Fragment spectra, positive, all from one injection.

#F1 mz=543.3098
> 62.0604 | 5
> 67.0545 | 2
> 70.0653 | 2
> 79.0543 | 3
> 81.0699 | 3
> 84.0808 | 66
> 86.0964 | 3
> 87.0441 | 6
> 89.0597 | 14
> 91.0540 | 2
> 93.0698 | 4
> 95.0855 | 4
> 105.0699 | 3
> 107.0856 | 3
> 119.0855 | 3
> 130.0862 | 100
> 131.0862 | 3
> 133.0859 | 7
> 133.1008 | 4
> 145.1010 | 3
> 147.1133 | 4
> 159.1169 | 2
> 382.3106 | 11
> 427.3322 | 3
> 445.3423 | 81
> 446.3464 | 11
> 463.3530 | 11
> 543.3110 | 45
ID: Precursor loses SO3 to 463.3530. Best ion formula, uncertain: C27H47N2O7S+. Another ion of the same compound would help confirm this. tR 207 s.

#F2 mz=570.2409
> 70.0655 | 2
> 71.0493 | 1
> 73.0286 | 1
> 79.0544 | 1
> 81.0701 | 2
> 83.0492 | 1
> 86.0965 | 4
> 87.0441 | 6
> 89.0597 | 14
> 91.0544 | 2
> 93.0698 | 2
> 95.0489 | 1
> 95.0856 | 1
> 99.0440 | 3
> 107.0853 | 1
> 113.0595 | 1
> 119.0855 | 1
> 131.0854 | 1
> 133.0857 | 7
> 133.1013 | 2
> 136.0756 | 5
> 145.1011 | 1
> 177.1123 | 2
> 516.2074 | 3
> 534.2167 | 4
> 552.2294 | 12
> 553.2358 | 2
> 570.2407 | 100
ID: Precursor loses H2O to 552.2294. Low-mass fragments fit 136.0756 C8H10NO+, 99.0440 C5H7O2+, 89.0597 C4H9O2+, 87.0441 C4H7O2+, 86.0965 C5H12N+. Possible markers: 136.0756 (tyrosine immonium), 89.0597 (polyethylene glycol unit), 86.0965 (leucine or isoleucine immonium). Tentative formulas, best first: C23H40NO15+ (100% of fragment height). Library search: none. tR 208 s.

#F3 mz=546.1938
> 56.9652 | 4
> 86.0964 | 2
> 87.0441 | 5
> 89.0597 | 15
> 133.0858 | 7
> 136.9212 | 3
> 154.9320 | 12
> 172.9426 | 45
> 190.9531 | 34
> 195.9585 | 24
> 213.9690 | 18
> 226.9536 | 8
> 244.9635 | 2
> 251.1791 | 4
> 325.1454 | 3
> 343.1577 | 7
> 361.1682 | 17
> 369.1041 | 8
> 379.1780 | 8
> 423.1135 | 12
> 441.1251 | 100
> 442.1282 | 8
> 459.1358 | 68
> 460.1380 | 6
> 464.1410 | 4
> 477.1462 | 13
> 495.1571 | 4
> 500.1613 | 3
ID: Low-mass fragments fit 89.0597 C4H9O2+. Formula: undetermined. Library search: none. tR 208 s.

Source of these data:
Organism or sample type: Homo sapiens
MS platform: Q Exactive
Study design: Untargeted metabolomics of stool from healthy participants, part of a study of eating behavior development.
Sample metadata: method: C18 RP-UHPLC, Q Exactive, positive mode; extract: ethanol-water (9:1); clinical group: healthy; material: stool
Dataset: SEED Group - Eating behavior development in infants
Keywords: Metabolomics
